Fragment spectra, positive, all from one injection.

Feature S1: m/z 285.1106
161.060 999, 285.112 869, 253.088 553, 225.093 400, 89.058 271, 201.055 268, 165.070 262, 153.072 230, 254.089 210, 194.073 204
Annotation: No confident formula. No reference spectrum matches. Retention 4.1 min.

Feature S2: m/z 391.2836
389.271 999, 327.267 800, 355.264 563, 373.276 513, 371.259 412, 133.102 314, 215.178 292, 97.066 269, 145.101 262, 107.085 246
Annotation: C24H39O4+; most likely C24H38O4 as [M+H]+. No structure assigned. Retention 3.6 min.

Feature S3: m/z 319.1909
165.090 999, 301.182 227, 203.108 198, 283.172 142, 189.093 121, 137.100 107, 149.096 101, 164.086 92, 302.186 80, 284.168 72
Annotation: The ion is C19H27O4+. This scan alone may not settle the call. Retention 3.9 min.
Peaks:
- 149.096 = C10H13O+ loss of C9H14O3
- 165.090 = C10H13O2+ loss of C9H14O2

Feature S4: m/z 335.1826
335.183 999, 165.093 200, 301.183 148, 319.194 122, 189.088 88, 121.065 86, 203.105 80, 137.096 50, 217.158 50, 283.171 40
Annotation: Small ions: 137.096 C9H13O+, 121.065 C8H9O+. No confident formula. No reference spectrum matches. Retention 3.4 min.

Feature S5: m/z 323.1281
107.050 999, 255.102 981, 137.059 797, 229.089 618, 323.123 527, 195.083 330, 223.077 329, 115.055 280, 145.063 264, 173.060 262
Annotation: Small ions: 107.050 C7H7O+. No confident formula. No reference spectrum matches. Retention 3.5 min.

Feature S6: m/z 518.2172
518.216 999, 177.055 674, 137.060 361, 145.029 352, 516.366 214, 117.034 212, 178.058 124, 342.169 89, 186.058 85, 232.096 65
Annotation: No confident formula. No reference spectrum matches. Retention 3.6 min.

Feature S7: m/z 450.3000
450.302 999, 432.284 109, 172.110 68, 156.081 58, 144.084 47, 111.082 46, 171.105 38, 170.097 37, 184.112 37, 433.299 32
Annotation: Ion formula probably C29H40NO3+. Retention 3.5 min.

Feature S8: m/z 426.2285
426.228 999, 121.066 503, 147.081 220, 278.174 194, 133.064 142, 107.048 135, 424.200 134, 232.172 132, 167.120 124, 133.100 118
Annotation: No confident formula. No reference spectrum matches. Retention 3.6 min.

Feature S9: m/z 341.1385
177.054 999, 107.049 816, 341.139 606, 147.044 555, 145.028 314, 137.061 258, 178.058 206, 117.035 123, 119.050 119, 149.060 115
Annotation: The ion is C20H21O5+. Class: Diarylheptanoids. Retention 3.9 min.
Peaks:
- 107.049 = C7H7O+
- 119.050 = C8H7O+
- 137.061 = C8H9O2+
- 145.028 = C9H5O2+ loss of C11H16O3
- 147.044 = C9H7O2+ loss of C11H14O3
- 149.060 = C9H9O2+ loss of C11H12O3
- 341.139 = C20H21O5+ (precursor)

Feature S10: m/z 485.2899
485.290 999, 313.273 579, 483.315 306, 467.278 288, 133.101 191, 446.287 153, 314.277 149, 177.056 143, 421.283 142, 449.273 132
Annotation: Ion formula probably C29H41O6+. Retention 4.2 min.

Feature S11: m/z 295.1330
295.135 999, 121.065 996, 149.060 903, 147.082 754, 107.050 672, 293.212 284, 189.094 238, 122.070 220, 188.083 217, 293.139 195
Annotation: Small ions: 121.065 C8H9O+, 107.050 C7H7O+. No confident formula. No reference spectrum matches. Retention 3.6 min.

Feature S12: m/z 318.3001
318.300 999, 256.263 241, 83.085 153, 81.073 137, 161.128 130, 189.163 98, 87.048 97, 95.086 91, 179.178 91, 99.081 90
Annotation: Ion formula probably C18H40NO3+. Retention 4.1 min.

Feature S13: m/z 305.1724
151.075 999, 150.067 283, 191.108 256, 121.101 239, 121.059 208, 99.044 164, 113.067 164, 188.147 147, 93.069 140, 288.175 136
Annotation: Small ions: 121.101 C9H13+. No confident formula. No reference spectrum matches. Retention 3.7 min.

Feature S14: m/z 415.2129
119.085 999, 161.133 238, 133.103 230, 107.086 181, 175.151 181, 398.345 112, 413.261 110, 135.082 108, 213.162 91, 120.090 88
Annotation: Ion formula probably C24H31O6+. Retention 3.9 min.
Peaks:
- 107.086 = C8H11+
- 119.085 = C9H11+
- 161.133 = C12H17+

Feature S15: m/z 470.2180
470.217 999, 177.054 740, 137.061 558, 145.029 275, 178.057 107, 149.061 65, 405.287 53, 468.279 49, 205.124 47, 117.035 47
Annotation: Ion formula probably C26H32NO7+. Retention 3.4 min.
Peaks:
- 137.061 = C8H9O2+
- 145.029 = C9H5O2+
- 149.061 = C9H9O2+
- 177.054 = C10H9O3+
- 205.124 = C13H17O2+
- 470.217 = C26H32NO7+ (precursor)

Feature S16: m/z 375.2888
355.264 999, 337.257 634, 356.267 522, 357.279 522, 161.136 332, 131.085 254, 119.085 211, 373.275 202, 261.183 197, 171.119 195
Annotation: Ion formula probably C24H39O3+. Retention 4.1 min.

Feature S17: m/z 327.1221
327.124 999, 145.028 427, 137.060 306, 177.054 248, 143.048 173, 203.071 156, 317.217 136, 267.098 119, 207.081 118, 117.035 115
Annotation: Small ions: 137.060 C8H9O2+. No confident formula. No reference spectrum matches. Retention 3.3 min.

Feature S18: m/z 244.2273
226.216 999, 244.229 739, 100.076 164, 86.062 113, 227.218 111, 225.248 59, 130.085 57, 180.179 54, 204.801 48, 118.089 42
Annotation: Losses from the precursor: H2O to 226.216. Ranked ion formulas (unconfirmed): C14H30NO2+ (27% of fragment height). The first would be C14H29NO2 as [M+H]+. Assuming C14H30NO2+: fragment formulas: 226.216 C14H28NO+, 100.076 C5H10NO+. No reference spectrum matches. Retention 3.5 min.

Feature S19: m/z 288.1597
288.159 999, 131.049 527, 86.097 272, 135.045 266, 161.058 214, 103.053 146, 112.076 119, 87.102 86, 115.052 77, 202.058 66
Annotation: [M+H]+ of C17H21NO3; best candidate, uncertain: Piperanine, O=C(C=CCCc1ccc2c(c1)OCO2)N1CCCCC1. This scan alone may not settle the call. Retention 3.7 min.
Possible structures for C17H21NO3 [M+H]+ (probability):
- Piperanine, O=C(C=CCCc1ccc2c(c1)OCO2)N1CCCCC1 0.52
- none of these 0.48
Peaks:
- 86.097 = C5H12N+
- 112.076 = C6H10NO+ loss of C11H12O2
- 131.049 = C9H7O+ loss of C8H15NO2
- 135.045 = C8H7O2+ loss of C9H15NO
- 288.159 = C17H22NO3+ (precursor)

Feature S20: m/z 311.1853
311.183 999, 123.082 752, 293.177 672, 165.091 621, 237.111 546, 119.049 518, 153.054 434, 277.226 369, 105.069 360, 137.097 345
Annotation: Small ions: 137.097 C9H13O+. No confident formula. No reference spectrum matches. Retention 3.4 min.

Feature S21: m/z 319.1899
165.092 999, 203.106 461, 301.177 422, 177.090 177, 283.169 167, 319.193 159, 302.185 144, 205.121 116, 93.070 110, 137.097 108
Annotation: Ion formula probably C19H27O4+. Retention 3.4 min.

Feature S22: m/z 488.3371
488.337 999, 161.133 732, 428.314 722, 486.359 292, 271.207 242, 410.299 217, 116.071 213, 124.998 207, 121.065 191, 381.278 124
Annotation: The ion is C29H46NO5+. Retention 3.7 min.

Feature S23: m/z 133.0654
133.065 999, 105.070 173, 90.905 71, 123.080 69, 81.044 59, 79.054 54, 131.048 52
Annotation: C9H9O+; most likely C9H8O as [M+H]+. No structure assigned. Retention 3.4 min.

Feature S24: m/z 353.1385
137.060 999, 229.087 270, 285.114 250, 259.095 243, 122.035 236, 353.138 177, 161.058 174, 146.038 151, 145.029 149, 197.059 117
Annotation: Small ions: 137.060 C8H9O2+, 122.035 C5H4N3O+. Ranked ion formulas (unconfirmed): C14H21N6O3S+ (93% of fragment height). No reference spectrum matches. Retention 3.5 min.

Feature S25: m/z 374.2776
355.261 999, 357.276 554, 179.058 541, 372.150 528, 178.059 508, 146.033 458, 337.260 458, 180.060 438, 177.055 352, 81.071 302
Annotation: Ion formula probably C24H37O3+. The selected precursor is its M+1 isotope peak. Retention 4.1 min.

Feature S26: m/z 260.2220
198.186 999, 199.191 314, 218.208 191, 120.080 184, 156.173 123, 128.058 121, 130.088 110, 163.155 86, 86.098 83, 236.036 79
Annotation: C14H30NO3+; most likely C14H29NO3 as [M+H]+. No structure assigned. This scan alone may not settle the call. Retention 3.4 min.
Possible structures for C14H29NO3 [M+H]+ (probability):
- N-[2-(2-hydroxyethoxy)ethyl]decanamide, CCCCCCCCCC(=O)NCCOCCO 0.07
- N-[2-(2-hydroxyethoxy)ethyl]-N-octylacetamide, CCCCCCCCN(CCOCCO)C(C)=O 0.05
- N-[3-(2-hydroxyethoxy)propyl]nonanamide, CCCCCCCCC(=O)NCCCOCCO 0.03
- none of these 0.85
Peaks:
- 120.080 = C8H10N+ loss of C6H20O3
- 198.186 = C12H24NO+ loss of C2H6O2

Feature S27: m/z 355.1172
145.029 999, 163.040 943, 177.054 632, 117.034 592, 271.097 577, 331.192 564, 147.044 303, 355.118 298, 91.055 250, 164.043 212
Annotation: Tentatively COc1cc(C=CC(=O)CC(=O)C=Cc2ccc(O)c(O)c2)ccc1O or a related isomer (C20H18O6, [M+H]+). Retention 3.7 min.
Possible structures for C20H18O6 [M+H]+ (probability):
- COc1cc(C=CC(=O)CC(=O)C=Cc2ccc(O)c(O)c2)ccc1O 0.34
- COc1ccc(C=CC(=O)CC(=O)C=Cc2cc(O)cc(O)c2)cc1O 0.05
- COc1ccc(C=CC(=O)CC(=O)C=Cc2cc(O)ccc2O)cc1O 0.05
- none of these 0.56
Peaks:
- 91.055 = C7H7+
- 117.034 = C8H5O+
- 145.029 = C9H5O2+
- 147.044 = C9H7O2+
- 163.040 = C9H7O3+ loss of C11H12O3
- 177.054 = C10H9O3+ loss of C10H10O3
- 271.097 = C16H15O4+ loss of C4H4O2
- 355.118 = C20H19O6+ (precursor)

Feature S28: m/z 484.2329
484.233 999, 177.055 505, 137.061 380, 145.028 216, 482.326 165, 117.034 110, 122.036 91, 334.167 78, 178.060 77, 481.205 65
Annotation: No confident formula. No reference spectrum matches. Retention 3.6 min.

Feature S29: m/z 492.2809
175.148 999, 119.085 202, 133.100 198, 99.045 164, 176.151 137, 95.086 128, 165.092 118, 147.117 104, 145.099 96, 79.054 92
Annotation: Ion formula probably C23H42NO10+. Retention 4.0 min.
Peaks:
- 79.054 = C6H7+
- 95.086 = C7H11+
- 99.045 = C5H7O2+
- 119.085 = C9H11+
- 147.117 = C11H15+
- 165.092 = C10H13O2+
- 175.148 = C13H19+

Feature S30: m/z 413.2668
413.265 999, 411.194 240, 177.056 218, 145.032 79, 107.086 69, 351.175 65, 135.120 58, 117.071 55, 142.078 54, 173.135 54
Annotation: Ion formula probably C24H38NaO4+. Retention 3.7 min.

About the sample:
Source: Homo sapiens
Instrument: maXis
Preparation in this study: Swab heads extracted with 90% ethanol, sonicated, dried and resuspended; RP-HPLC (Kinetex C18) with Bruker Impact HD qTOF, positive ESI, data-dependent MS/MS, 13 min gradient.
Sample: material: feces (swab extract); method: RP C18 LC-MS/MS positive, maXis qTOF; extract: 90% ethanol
Study: AMG 500 antibiotics 09222016
Accession: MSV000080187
